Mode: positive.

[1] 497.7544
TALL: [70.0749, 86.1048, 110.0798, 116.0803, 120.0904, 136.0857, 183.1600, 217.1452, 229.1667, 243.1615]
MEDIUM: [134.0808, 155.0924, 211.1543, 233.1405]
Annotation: No confident match or formula. RT 3.7 min.

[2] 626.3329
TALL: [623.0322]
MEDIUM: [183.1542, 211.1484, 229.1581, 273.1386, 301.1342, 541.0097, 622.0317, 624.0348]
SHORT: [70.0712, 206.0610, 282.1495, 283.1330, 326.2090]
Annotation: Likely formula C31H43N7O7 ([M+H]+, ion C31H44N7O7+). Some main peaks are unassigned, so the spectrum may be mixed. RT 4.3 min.

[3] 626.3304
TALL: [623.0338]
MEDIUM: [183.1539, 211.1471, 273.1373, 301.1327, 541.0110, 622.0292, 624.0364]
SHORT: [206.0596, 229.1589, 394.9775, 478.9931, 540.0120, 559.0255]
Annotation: Likely formula C31H43N7O7 ([M+H]+, ion C31H44N7O7+). Some main peaks are unassigned, so the spectrum may be mixed. RT 4.5 min.

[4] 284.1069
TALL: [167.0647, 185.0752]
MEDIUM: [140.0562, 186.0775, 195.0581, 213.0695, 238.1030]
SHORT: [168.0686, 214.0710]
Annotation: Ion formula probably C15H14N3O3+. A better scan would help confirm this. Some main peaks are unassigned, so the spectrum may be mixed. RT 4.5 min.

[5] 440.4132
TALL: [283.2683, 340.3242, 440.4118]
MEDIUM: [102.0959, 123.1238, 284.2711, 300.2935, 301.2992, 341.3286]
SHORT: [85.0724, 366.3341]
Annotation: Likely formula C27H53NO3 ([M+H]+, ion C27H54NO3+). RT 5.9 min.

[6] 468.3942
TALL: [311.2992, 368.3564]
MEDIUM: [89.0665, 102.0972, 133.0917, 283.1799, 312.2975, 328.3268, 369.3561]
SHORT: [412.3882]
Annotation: Ion formula probably C24H54NO7+. A better scan would help confirm this. RT 6.3 min.

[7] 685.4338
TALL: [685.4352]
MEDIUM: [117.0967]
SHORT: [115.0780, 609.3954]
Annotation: Ion formula C42H63NaO4P+; adduct and structure open. This ion alone may not settle the call. RT 7.6 min.

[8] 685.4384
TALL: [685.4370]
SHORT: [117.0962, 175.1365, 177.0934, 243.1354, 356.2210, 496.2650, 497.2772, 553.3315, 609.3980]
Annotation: Ion formula C42H63NaO4P+; adduct and structure open. This ion alone may not settle the call. RT 7.6 min.

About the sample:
Organism: Staphylococcus aureus
Mass spectrometer: maXis
Preparation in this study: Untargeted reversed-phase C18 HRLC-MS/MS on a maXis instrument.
Medium: RPMI
Method: RP-C18 untargeted LC-MS/MS, maXis
Data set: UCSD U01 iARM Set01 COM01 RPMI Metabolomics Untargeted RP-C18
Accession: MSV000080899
